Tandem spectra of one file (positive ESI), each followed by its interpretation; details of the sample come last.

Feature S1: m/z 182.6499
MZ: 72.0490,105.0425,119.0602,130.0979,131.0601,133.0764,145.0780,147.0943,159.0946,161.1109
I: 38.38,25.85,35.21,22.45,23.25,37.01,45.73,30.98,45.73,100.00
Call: Unassigned. tR 0.7 min.

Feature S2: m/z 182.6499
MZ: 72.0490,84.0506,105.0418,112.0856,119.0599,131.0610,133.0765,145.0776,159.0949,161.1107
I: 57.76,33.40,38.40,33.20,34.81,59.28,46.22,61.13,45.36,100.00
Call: Unassigned. tR 0.9 min.

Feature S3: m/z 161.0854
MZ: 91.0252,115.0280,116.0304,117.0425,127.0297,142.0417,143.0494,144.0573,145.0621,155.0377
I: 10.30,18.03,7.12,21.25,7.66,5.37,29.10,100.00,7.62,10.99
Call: Likely calcium adduct ion: CaC6H17O2+. tR 1.4 min.

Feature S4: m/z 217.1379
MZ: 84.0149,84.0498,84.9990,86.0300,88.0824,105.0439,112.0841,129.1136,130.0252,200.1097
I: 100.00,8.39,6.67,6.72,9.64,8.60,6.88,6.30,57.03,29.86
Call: Not annotated. tR 1.4 min.

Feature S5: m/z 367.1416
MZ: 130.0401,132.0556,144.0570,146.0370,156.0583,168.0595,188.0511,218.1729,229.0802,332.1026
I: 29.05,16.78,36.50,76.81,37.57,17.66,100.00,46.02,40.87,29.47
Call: Mass differences fit H2O + NH3 to 332.1026. Fragments with one fitting formula: 132.0556 C7H6N3+. tR 0.9 min.

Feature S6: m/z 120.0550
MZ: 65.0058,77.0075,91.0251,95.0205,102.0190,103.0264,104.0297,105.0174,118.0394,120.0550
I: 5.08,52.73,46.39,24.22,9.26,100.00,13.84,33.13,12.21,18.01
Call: Fragments with one fitting formula: 118.0394 C6H4N3+. tR 0.5 min.

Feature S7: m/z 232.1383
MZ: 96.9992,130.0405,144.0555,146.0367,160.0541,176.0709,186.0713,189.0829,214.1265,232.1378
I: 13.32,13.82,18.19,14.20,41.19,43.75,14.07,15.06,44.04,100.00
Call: Mass differences fit H2O to 214.1265. tR 0.5 min.

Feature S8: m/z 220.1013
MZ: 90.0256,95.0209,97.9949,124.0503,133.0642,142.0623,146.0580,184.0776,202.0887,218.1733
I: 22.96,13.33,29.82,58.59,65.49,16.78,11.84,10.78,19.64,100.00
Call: Unassigned. tR 0.7 min.

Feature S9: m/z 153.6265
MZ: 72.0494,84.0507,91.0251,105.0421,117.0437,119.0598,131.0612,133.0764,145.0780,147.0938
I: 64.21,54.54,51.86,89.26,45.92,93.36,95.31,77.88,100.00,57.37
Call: No annotation. tR 0.7 min.

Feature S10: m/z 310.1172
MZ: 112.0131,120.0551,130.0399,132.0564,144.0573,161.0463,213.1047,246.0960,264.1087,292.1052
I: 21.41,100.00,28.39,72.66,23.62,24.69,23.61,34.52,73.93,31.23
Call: Mass differences fit H2O to 292.1052. Fragments with one fitting formula: 130.0399 C7H4N3+, 120.0551 C6H6N3+. tR 0.6 min.

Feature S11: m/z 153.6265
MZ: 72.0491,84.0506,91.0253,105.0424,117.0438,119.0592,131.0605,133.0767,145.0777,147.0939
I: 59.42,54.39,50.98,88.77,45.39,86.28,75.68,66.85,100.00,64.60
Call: Not annotated. tR 0.8 min.

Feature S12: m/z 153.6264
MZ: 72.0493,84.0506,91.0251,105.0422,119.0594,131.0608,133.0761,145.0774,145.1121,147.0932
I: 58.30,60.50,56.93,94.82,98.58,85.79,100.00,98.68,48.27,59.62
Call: Unassigned. tR 0.7 min.

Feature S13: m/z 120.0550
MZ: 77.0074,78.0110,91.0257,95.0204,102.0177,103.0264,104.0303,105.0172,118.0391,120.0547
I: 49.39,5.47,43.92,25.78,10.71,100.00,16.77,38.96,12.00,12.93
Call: Fragments with one fitting formula: 118.0391 C6H4N3+. tR 0.6 min.

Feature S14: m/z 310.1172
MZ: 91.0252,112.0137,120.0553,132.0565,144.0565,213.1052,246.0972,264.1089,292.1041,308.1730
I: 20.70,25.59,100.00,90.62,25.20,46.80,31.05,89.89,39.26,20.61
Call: Fragments with one fitting formula: 120.0553 C6H6N3+. tR 0.6 min.

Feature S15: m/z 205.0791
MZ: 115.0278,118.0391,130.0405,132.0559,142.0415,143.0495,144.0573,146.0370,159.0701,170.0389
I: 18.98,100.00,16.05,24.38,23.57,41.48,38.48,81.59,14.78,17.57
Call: Not annotated. tR 1.0 min.

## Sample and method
Source: Cortinarius albogfragrans
MS platform: impact HD
Study design: Wild mushroom fruiting bodies collected at a regional mushroom festival were profiled by untargeted LC-MS/MS to catalogue their metabolites. Samples are many different species with no treatment groups; blanks and QC runs are included.
Sample metadata: extract: methanol; setting: wild collected, mushroom festival, rural; material: mushroom fruiting body tissue
Title: Mount Pisgah Mushrooms 2019 Samples
Accession: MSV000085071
